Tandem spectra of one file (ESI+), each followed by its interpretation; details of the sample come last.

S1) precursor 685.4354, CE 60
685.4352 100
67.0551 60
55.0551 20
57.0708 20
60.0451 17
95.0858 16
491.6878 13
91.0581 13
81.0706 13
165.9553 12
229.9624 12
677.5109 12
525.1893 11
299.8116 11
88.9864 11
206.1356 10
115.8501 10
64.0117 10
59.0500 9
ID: Composition C42H63NaO4P+; not identified further. This ion alone may not settle the call. Eluted at 760 s.

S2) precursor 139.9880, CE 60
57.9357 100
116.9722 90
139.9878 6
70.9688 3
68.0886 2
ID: Likely inorganic or metal-containing ion. Estimated probability 0.65. Eluted at 764 s.

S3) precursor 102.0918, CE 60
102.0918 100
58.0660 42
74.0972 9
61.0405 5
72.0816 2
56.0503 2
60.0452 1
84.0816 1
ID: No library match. No confident formula. Neutral losses: CO to 74.0972. Low-mass fragments fit 74.0972 C4H12N+, 72.0816 C4H10N+. Eluted at 762 s.

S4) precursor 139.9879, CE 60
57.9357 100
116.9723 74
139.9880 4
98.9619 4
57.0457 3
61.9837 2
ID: Likely inorganic or metal-containing ion. Estimated probability 0.80. Eluted at 779 s.

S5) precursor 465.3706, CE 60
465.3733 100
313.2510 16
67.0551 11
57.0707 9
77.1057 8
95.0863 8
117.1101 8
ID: Tentative composition C30H50NaO2+. A better scan would help confirm this. Estimated probability 0.77. Eluted at 754 s.
Peaks: 57.0707: C4H9+ | 67.0551: C5H7+ | 95.0863: C7H11+ | 313.2510: C20H34NaO+ | 465.3733: C30H50NaO2+ (precursor)

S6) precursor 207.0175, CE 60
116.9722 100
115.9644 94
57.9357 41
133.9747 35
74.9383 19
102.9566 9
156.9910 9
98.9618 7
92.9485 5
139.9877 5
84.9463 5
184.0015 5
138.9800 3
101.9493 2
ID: Likely inorganic or metal-containing ion. Estimated probability 0.80. Eluted at 756 s.

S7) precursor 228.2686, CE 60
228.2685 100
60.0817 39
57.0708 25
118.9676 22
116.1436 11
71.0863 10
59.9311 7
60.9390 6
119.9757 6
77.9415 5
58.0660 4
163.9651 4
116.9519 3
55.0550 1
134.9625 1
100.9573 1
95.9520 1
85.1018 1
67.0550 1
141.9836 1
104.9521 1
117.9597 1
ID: Tentative composition C15H34N+. Estimated probability 0.81. Eluted at 775 s.
Peaks: 57.0708: C4H9+ | 58.0660: C3H8N+ | 60.0817: C3H10N+ | 71.0863: C5H11+ | 116.1436: C7H18N+ | 228.2685: C15H34N+ (precursor)

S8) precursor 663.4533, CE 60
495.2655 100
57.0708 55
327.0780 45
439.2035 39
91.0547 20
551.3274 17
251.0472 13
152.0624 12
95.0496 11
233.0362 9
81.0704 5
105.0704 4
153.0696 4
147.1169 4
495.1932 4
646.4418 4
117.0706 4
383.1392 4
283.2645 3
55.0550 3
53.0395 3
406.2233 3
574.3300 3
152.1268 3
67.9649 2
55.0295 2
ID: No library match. No confident formula. Low-mass fragments fit 95.0496 C6H7O+, 91.0547 C7H7+. Commonly read as 91.0547 (benzyl or tropylium), though other structures fit. Eluted at 760 s.

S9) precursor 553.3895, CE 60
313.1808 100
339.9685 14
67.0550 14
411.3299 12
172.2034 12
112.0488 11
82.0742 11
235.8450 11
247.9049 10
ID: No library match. No confident formula. Low-mass fragments fit 67.0550 C5H7+. Eluted at 771 s.

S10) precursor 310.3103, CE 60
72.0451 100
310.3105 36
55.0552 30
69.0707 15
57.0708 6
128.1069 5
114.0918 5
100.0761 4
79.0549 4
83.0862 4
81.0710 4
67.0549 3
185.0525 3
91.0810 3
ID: Probably FA 18:1 amide of dimethylamine, C20H39NO, as [M+H]+. Estimated probability 0.71. Eluted at 769 s.
Peaks: 55.0552: C4H7+ | 57.0708: C4H9+ | 69.0707: C5H9+ | 72.0451: C3H6NO+ | 79.0549: C6H7+ | 100.0761: C5H10NO+ | 114.0918: C6H12NO+ | 128.1069: C7H14NO+ | 310.3105: C20H40NO+ (precursor)

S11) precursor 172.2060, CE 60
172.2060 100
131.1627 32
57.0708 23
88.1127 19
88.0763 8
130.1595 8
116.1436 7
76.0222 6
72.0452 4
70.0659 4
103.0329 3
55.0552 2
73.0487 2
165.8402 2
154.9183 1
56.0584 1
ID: Ion C11H26N+, likely [M+H]+ of C11H25N; structure open. Likely class: Organonitrogen compounds. Estimated probability 0.98. Eluted at 771 s.
Possible structures for C11H25N [M+H]+ (probability): Iproheptine, CC(C)CCCC(C)NC(C)C: 0.40 | 3-methyl-N-pentan-2-ylpentan-2-amine, CCCC(C)NC(C)C(C)CC: 0.05 | undecan-1-amine, CCCCCCCCCCCN: 0.03 | not listed: 0.52
Peaks: 55.0552: C4H7+ | 57.0708: C4H9+ | 88.1127: C5H14N+ (loss of C6H12) | 116.1436: C7H18N+ (loss of C4H8) | 130.1595: C8H20N+ (loss of C3H6) | 172.2060: C11H26N+ (precursor)

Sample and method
Source: Rattus norvegicus
Acquired on: Thermo Q Exactive Orbitrap
Preparation in this study: Feces (100 mg) extracted with 75% methanol, sonicated, centrifuged and filtered; reversed-phase UPLC HSS T3 column, Thermo Q Exactive Orbitrap.
Time: 2 weeks
Treatment: Rhododendron molle extract
Dose: 0.07875 g/kg body weight
Material: feces
Health: CCl4-induced liver fibrosis
Dataset: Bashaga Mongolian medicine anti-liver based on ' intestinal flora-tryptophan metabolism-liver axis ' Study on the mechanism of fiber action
